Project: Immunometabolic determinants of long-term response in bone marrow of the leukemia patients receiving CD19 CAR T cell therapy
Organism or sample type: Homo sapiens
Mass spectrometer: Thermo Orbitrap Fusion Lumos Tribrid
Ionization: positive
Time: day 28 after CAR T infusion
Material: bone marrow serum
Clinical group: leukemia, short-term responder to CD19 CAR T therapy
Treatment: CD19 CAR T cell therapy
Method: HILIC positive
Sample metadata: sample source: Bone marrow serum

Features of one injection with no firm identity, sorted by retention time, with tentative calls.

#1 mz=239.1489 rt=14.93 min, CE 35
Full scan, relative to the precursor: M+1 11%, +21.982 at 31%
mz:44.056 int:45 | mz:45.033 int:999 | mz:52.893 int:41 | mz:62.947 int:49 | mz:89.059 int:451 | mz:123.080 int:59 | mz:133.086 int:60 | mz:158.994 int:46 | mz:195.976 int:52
Likely pentaethylene glycol, OCCOCCOCCOCCOCCO or a close isomer (C10H22O6, [M+H]+). Class: Organooxygen compounds. Estimated probability 0.79.
Peak formulas, by exact mass: 45.033: C2H5O+ | 89.059: C4H9O2+ | 123.080: C8H11O+ | 133.086: C6H13O3+
Candidates for C10H22O6 [M+H]+, with the chance of each: pentaethylene glycol, OCCOCCOCCOCCOCCO 0.48 | not listed 0.52

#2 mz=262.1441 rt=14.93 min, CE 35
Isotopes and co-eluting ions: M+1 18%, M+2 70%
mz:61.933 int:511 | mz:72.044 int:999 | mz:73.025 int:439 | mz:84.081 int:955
Ion formula probably C15H20NO3+. This scan alone may not settle the call. Estimated probability 0.82.
Peak formulas, by exact mass: 72.044: C3H6NO+ | 84.081: C5H10N+

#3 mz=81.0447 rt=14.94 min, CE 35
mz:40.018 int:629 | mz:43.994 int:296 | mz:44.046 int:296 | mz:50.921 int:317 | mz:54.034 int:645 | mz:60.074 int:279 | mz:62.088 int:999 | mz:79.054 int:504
Ion formula probably C4H5N2+. Much of the strong signal is not assigned to this ion.

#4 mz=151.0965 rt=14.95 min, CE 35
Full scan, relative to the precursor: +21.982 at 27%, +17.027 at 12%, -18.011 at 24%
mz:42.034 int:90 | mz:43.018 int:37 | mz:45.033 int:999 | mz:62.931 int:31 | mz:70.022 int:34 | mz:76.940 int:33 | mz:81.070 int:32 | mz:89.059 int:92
Likely Triethylene glycol, OCCOCCOCCO (C6H14O4, [M+H]+). Estimated probability 0.77.
Peak formulas, by exact mass: 45.033: C2H5O+ | 89.059: C4H9O2+ (piece *CCOCCO)
Candidates for C6H14O4 [M+H]+, with the chance of each: Triethylene glycol, OCCOCCOCCO 0.77 | not listed 0.23

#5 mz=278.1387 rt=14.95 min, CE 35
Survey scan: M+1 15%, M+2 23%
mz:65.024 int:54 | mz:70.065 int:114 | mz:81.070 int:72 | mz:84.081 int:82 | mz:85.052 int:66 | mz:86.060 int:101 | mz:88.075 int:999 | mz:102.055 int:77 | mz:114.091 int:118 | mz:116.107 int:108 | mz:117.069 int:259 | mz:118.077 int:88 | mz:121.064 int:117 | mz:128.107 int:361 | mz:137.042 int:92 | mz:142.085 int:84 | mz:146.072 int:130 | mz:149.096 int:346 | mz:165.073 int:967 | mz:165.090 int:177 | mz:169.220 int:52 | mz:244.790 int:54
C15H20NO4+; most likely C15H19NO4 as [M+H]+. No structure assigned. Class: Carboxylic acids and derivatives. This scan alone may not settle the call. Estimated probability 0.91.
Peak formulas, by exact mass: 65.024: CH5O3+ | 70.065: C4H8N+ | 81.070: C6H9+ | 84.081: C5H10N+ | 86.060: C4H8NO+ | 88.075: C4H10NO+ | 102.055: C4H8NO2+ | 114.091: C6H12NO+ | 116.107: C6H14NO+ | 117.069: C9H9+ | 121.064: C8H9O+ | 128.107: C7H14NO+ | 142.085: C7H12NO2+ | 146.072: C10H10O+• | 149.096: C10H13O+ | 165.090: C10H13O2+

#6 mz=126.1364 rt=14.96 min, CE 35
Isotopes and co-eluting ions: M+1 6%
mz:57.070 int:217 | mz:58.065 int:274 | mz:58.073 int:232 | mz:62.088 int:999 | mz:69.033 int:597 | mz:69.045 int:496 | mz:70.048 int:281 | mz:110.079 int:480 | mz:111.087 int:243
Losses from the precursor: C5H8 to 58.073.

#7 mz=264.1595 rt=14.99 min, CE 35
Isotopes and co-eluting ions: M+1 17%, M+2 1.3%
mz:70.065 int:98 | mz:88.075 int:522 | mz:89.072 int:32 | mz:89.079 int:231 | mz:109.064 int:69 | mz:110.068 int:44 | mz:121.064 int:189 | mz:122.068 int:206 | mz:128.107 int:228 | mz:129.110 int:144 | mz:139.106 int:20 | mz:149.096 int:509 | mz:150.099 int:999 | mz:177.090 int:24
C15H22NO3+; most likely C15H21NO3 as [M+H]+. No structure assigned. Much of the strong signal is not assigned to this ion.

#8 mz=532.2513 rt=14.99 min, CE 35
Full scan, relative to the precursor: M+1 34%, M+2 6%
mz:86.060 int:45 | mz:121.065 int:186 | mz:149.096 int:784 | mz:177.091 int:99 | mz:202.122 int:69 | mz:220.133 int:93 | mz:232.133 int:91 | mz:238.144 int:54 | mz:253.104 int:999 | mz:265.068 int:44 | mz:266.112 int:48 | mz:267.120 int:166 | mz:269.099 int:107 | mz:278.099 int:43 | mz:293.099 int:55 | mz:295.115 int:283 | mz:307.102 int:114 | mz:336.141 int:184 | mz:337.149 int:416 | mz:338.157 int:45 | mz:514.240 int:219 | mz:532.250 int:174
Losses from the precursor: H2O to 514.240. Tentative formulas, best first: C26H39NNaO9+, score 0.82. If right, neutral C26H39NO9, [M+Na]+. Assuming C26H39NNaO9+: fragments: 514.240 C26H37NNaO8+, 338.157 C15H25NNaO6+, 337.149 C14H25O9+, 336.141 C15H23NNaO6+, 307.102 C12H19O9+, 295.115 C13H20NaO6+, 293.099 C13H18NaO6+, 278.099 C12H17NNaO5+, 269.099 C11H18NaO6+, 267.120 C12H20NaO5+, 265.068 C11H14NaO6+, 253.104 C11H18NaO5+, 238.144 C13H20NO3+, 232.133 C14H18NO2+, 220.133 C13H18NO2+, 202.122 C13H16NO+, 177.091 C11H13O2+, 149.096 C10H13O+, 121.065 C8H9O+, 86.060 C4H8NO+.

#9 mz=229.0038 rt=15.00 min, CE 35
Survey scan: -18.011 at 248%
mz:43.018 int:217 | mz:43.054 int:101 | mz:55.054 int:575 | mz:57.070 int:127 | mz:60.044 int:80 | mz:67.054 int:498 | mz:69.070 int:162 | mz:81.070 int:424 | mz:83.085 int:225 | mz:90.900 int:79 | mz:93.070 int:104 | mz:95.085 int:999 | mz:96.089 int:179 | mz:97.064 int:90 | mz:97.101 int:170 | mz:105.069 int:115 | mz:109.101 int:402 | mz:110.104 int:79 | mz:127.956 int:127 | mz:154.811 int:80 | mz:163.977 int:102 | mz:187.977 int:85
Unassigned.

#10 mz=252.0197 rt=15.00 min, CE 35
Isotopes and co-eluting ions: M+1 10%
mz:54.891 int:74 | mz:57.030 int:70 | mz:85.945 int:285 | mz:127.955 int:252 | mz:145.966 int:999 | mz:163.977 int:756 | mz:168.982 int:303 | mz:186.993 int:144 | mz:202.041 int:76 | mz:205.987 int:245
Reads as inorganic or metal-containing ion. Estimated probability 0.80.

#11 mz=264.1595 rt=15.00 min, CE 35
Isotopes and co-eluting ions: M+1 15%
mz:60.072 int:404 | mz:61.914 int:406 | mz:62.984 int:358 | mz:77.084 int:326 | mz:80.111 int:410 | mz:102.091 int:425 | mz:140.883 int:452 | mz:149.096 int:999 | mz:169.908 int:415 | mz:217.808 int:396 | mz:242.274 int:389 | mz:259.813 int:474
Ion formula probably C15H22NO3+. Much of the strong signal is not assigned to this ion.

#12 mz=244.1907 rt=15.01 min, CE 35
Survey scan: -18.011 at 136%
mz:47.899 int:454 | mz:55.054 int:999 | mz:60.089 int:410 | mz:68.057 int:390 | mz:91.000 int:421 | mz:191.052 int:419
Ion formula probably C13H26NO3+. Much of the strong signal is not assigned to this ion.
